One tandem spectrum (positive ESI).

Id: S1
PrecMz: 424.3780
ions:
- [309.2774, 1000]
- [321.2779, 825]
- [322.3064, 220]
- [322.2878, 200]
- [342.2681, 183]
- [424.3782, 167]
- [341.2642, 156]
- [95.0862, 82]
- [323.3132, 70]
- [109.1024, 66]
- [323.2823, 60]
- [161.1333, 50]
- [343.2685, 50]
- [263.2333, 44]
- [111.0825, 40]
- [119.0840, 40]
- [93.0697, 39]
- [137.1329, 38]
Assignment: Ranked ion formulas (unconfirmed): C26H50NO3+, score 0.63. Top candidate: [M+H]+ of C26H49NO3. Assuming C26H50NO3+: fragment formulas: 321.2779 C21H37O2+, 309.2774 C20H37O2+, 161.1333 C12H17+, 119.0840 C9H11+, 109.1024 C8H13+, 95.0862 C7H11+. Observed at 503 s.

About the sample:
Organism listed for the study: Homo sapiens
Mass spectrometer: maXis
Material: child mattress dust
Health: no asthma
Study: Mattress Dust
